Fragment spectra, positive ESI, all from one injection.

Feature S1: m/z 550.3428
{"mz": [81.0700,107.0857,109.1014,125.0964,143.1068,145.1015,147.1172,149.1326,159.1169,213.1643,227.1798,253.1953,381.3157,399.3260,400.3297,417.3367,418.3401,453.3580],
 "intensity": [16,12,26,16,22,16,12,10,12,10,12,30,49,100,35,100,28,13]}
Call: The ion is C27H52NO8S+. tR 241 s.

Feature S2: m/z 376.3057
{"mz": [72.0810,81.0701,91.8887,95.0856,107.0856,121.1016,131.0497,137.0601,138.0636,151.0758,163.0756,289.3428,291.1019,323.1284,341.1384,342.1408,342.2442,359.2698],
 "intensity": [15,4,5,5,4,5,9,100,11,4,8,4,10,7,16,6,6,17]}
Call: Ion formula probably C20H42NO5+. (p = 0.55). tR 223 s.
Peak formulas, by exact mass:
- m/z 163.0756 C10H11O2+
- m/z 151.0758 C9H11O2+
- m/z 137.0601 C8H9O2+
- m/z 131.0497 C9H7O+
- m/z 121.1016 C9H13+
- m/z 95.0856 C7H11+
- m/z 72.0810 C4H10N+

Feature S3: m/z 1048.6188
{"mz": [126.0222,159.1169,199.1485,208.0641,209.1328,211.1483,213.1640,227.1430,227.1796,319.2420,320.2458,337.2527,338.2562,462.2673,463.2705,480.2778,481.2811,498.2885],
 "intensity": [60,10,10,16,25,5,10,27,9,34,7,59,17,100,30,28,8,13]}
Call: [2M+NH4]+ of C26H45NO7S; probably Taurocholic acid, CC(CCC(=O)NCCS(=O)(=O)O)C1CCC2C3C(O)CC4CC(O)CCC4(C)C3CC(O)C12C or a near isomer. Likely class: Steroids and steroid derivatives. Another ion of the same compound would help confirm this. (p = 0.75). tR 220 s.
Peak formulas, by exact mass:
- m/z 227.1796 C17H23+
- m/z 227.1430 C16H19O+
- m/z 213.1640 C16H21+
- m/z 211.1483 C16H19+
- m/z 208.0641 C7H14NO4S+
- m/z 199.1485 C15H19+
- m/z 159.1169 C12H15+
- m/z 126.0222 C2H8NO3S+

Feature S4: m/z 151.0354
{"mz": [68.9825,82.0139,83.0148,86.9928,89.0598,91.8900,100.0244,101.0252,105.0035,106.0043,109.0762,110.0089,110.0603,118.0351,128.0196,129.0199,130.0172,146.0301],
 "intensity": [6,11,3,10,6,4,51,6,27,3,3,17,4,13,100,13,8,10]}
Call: Reads as magnesium adduct ion (MgC5H7N2O2+). (p = 0.79). tR 255 s.

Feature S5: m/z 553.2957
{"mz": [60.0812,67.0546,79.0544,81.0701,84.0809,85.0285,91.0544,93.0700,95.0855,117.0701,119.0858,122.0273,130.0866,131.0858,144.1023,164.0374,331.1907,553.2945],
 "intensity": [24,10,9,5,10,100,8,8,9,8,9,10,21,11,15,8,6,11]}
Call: Fragments with one fitting formula: 144.1023 C7H14NO2+, 131.0858 C10H11+, 130.0866 C6H12NO2+, 119.0858 C9H11+, 117.0701 C9H9+, 95.0855 C7H11+, 93.0700 C7H9+, 91.0544 C7H7+, 85.0285 C4H5O2+, 84.0809 C5H10N+, 81.0701 C6H9+, 79.0544 C6H7+, 67.0546 C5H7+, 60.0812 C3H10N+. Commonly read as 85.0285 (the acylcarnitine marker), though other structures fit. Candidate ion formulas, none certain: C28H45N2O7S+, score 0.11. tR 241 s.

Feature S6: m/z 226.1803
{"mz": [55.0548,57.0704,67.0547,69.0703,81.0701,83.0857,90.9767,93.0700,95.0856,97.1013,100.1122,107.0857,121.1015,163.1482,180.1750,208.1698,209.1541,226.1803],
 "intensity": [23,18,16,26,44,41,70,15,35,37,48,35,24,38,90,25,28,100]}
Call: Ion formula probably C13H24NO2+. (p = 0.88). tR 229 s.
Peak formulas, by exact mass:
- m/z 226.1803 precursor
- m/z 209.1541 C13H21O2+ (loss of NH3)
- m/z 208.1698 C13H22NO+ (loss of H2O)
- m/z 180.1750 C12H22N+ (loss of CH2O2)
- m/z 163.1482 C12H19+ (loss of CH5NO2)
- m/z 121.1015 C9H13+
- m/z 107.0857 C8H11+
- m/z 100.1122 C6H14N+
- m/z 97.1013 C7H13+
- m/z 95.0856 C7H11+
- m/z 93.0700 C7H9+
- m/z 83.0857 C6H11+
- m/z 81.0701 C6H9+
- m/z 69.0703 C5H9+
- m/z 67.0547 C5H7+
- m/z 57.0704 C4H9+
- m/z 55.0548 C4H7+

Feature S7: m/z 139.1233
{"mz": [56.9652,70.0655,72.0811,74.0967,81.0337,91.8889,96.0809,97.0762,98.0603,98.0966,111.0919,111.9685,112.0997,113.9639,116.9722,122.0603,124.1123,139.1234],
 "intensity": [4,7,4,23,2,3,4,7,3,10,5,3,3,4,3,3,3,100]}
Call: Ion formula probably C8H15N2+. This spectrum alone may not be enough to confirm it. (p = 0.73). tR 252 s.
Peak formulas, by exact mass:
- m/z 139.1234 precursor
- m/z 111.0919 C6H11N2+ (loss of C2H4)
- m/z 98.0966 C6H12N+ (loss of C2H3N)
- m/z 97.0762 C5H9N2+ (loss of C3H6)
- m/z 96.0809 C6H10N+ (loss of C2H5N)
- m/z 74.0967 C4H12N+ (loss of C4H3N)
- m/z 72.0811 C4H10N+ (loss of C4H5N)
- m/z 70.0655 C4H8N+ (loss of C4H7N)

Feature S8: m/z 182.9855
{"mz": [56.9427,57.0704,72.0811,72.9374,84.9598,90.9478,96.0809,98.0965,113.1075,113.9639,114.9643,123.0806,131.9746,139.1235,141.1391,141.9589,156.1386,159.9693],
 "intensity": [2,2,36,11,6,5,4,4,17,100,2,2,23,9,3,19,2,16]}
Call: Likely inorganic or metal-containing ion. (p = 0.80). tR 233 s.

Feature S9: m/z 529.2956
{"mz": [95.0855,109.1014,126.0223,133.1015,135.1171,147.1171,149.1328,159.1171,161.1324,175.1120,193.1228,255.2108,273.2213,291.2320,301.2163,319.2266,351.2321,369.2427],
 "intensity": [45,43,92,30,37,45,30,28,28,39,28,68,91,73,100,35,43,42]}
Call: Fragments with one fitting formula: 161.1324 C12H17+, 159.1171 C12H15+, 149.1328 C11H17+, 147.1171 C11H15+, 135.1171 C10H15+, 133.1015 C10H13+, 109.1014 C8H13+, 95.0855 C7H11+. Candidate ion formulas, none certain: C26H45N2O7S+, score 0.19. tR 225 s.

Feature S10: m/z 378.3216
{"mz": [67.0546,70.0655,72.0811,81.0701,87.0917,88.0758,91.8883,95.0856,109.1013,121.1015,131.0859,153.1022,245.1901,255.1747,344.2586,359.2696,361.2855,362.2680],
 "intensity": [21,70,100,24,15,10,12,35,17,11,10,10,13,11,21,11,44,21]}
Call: Ion formula probably C20H44NO5+. This scan alone may not settle the call. (p = 0.71). tR 230 s.
Peak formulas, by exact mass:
- m/z 131.0859 C10H11+
- m/z 121.1015 C9H13+
- m/z 109.1013 C8H13+
- m/z 95.0856 C7H11+
- m/z 88.0758 C4H10NO+
- m/z 81.0701 C6H9+
- m/z 72.0811 C4H10N+
- m/z 70.0655 C4H8N+
- m/z 67.0546 C5H7+

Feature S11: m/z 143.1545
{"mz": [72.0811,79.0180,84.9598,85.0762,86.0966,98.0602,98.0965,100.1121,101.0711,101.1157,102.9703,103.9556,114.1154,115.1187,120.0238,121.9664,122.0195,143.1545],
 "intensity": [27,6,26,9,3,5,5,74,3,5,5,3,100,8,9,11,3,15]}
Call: C8H19N2+; most likely C8H18N2 as [M+H]+. No structure assigned. (p = 0.74). tR 222 s.
Peak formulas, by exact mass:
- m/z 143.1545 precursor
- m/z 100.1121 C6H14N+ (loss of C2H5N)
- m/z 98.0965 C6H12N+ (loss of C2H7N)
- m/z 85.0762 C4H9N2+ (loss of C4H10)
- m/z 72.0811 C4H10N+ (loss of C4H9N)

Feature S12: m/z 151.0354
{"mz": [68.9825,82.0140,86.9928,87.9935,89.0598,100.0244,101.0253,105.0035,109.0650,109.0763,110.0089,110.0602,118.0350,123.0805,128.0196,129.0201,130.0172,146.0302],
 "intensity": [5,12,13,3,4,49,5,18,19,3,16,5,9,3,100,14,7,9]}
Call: Reads as magnesium adduct ion (MgC5H7N2O2+). (p = 0.79). tR 221 s.

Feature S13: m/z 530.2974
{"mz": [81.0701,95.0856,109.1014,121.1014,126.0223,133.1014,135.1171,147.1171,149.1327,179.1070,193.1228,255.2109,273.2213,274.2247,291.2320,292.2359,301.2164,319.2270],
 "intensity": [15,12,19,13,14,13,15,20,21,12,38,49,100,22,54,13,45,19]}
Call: Fragments with one fitting formula: 149.1327 C11H17+, 147.1171 C11H15+, 135.1171 C10H15+, 133.1014 C10H13+, 121.1014 C9H13+, 109.1014 C8H13+, 95.0856 C7H11+, 81.0701 C6H9+. tR 221 s.

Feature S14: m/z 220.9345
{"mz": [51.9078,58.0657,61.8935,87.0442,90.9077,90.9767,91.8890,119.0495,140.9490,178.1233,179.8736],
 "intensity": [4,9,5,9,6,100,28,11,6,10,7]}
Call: Not annotated. tR 251 s.

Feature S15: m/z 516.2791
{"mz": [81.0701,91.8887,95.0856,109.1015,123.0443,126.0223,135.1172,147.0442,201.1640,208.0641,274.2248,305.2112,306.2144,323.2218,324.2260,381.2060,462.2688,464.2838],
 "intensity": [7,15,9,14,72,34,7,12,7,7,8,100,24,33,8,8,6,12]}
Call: C25H42NO10+; most likely C25H38O10 as [M+NH4]+. No structure assigned. This scan alone may not settle the call. (p = 0.85). tR 254 s.
Peak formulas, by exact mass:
- m/z 462.2688 C22H40NO9+ (loss of C3H2O)
- m/z 381.2060 C24H29O4+
- m/z 323.2218 C19H31O4+
- m/z 305.2112 C19H29O3+
- m/z 201.1640 C15H21+
- m/z 147.0442 C9H7O2+
- m/z 135.1172 C10H15+
- m/z 123.0443 C7H7O2+
- m/z 109.1015 C8H13+
- m/z 95.0856 C7H11+
- m/z 81.0701 C6H9+

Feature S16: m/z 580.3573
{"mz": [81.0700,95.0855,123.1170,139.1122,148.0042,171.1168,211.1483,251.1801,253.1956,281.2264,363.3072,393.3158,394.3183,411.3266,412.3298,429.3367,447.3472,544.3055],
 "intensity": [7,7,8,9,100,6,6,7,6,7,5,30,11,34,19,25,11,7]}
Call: Fragments with one fitting formula: 171.1168 C13H15+, 139.1122 C9H15O+, 123.1170 C9H15+, 95.0855 C7H11+, 81.0700 C6H9+. tR 231 s.

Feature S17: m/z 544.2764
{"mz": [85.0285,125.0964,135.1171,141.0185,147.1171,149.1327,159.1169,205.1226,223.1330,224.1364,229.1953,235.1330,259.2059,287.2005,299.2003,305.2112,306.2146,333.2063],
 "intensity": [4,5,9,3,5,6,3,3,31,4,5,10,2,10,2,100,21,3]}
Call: Ion formula probably C26H42NO11+. (p = 0.69). tR 221 s.
Peak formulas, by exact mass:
- m/z 305.2112 C19H29O3+
- m/z 287.2005 C19H27O2+
- m/z 235.1330 C14H19O3+
- m/z 229.1953 C17H25+
- m/z 223.1330 C13H19O3+
- m/z 149.1327 C11H17+
- m/z 147.1171 C11H15+
- m/z 135.1171 C10H15+
- m/z 125.0964 C8H13O+

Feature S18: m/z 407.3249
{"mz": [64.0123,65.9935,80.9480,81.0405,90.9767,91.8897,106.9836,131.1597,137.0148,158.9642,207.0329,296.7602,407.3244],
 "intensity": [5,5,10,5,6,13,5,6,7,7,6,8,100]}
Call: The ion is C22H44N2NaO3+. Another ion of the same compound would help confirm this. tR 248 s.

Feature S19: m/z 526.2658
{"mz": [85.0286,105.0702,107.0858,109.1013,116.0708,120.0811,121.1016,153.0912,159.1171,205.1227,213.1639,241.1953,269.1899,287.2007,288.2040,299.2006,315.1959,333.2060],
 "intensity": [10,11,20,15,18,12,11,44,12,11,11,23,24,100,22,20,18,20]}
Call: C26H40NO10+; most likely C26H36O10 as [M+NH4]+. No structure assigned. (p = 0.84). tR 238 s.
Peak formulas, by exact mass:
- m/z 333.2060 C20H29O4+
- m/z 315.1959 C20H27O3+
- m/z 299.2006 C20H27O2+
- m/z 287.2007 C19H27O2+
- m/z 269.1899 C19H25O+
- m/z 241.1953 C18H25+
- m/z 213.1639 C16H21+
- m/z 205.1227 C13H17O2+
- m/z 159.1171 C12H15+
- m/z 153.0912 C9H13O2+
- m/z 121.1016 C9H13+
- m/z 109.1013 C8H13+
- m/z 107.0858 C8H11+
- m/z 105.0702 C8H9+
- m/z 85.0286 C4H5O2+

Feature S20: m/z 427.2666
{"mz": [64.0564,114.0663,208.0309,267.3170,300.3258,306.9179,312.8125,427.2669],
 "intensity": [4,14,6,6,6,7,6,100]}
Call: The ion is C21H40NaO7+. Another ion of the same compound would help confirm this. tR 227 s.

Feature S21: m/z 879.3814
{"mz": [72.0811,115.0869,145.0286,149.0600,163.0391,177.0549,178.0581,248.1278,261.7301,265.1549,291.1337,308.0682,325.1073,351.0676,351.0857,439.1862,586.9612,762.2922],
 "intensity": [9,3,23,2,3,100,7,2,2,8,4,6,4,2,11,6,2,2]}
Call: Ion formula probably C48H55N4O12+. (p = 0.89). tR 233 s.
Peak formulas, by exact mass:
- m/z 439.1862 C24H27N2O6+
- m/z 265.1549 C14H21N2O3+
- m/z 177.0549 C10H9O3+
- m/z 145.0286 C9H5O2+
- m/z 72.0811 C4H10N+

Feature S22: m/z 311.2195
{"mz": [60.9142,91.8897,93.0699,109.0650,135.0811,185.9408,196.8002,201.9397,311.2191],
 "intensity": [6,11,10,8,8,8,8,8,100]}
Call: The ion is C16H32NaO4+. Another ion of the same compound would help confirm this. tR 238 s.

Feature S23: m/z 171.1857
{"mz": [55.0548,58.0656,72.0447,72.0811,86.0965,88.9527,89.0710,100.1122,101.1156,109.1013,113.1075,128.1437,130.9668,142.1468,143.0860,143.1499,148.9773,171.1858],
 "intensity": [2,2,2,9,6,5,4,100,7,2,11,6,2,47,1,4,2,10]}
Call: C10H23N2+; most likely C10H22N2 as [M+H]+. No structure assigned. (p = 0.89). tR 231 s.
Peak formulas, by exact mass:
- m/z 171.1858 precursor
- m/z 128.1437 C8H18N+ (loss of C2H5N)
- m/z 113.1075 C6H13N2+ (loss of C4H10)
- m/z 100.1122 C6H14N+ (loss of C4H9N)
- m/z 86.0965 C5H12N+ (loss of C5H11N)
- m/z 72.0811 C4H10N+ (loss of C6H13N)
Structure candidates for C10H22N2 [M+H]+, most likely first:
- N,N,N',N'-tetraethylethene-1,2-diamine, CCN(C=CN(CC)CC)CC (17%)
- not listed (83%)

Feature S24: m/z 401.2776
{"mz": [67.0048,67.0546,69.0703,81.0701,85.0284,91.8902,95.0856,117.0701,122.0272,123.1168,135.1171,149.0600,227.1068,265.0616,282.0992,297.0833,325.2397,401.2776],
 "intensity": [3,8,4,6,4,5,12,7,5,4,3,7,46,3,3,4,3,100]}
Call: Ion formula probably C22H38N2NaO3+. Another ion of the same compound would help confirm this. tR 236 s.

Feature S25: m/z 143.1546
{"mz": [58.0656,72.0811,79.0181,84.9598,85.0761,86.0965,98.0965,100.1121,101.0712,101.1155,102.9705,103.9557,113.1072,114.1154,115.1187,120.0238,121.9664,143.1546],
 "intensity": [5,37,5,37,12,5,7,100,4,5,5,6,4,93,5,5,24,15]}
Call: C8H19N2+; most likely C8H18N2 as [M+H]+. No structure assigned. (p = 0.74). tR 254 s.
Peak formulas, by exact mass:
- m/z 143.1546 precursor
- m/z 113.1072 C6H13N2+ (loss of C2H6)
- m/z 100.1121 C6H14N+ (loss of C2H5N)
- m/z 98.0965 C6H12N+ (loss of C2H7N)
- m/z 86.0965 C5H12N+ (loss of C3H7N)
- m/z 85.0761 C4H9N2+ (loss of C4H10)
- m/z 72.0811 C4H10N+ (loss of C4H9N)
- m/z 58.0656 C3H8N+ (loss of C5H11N)

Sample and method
Organism or sample type: Mus musculus
MS platform: Q Exactive
Genotype: germ-free
Material: feces
Treatment: none (germ-free)
Dataset: Mono-Colonized GF Reporter Mice
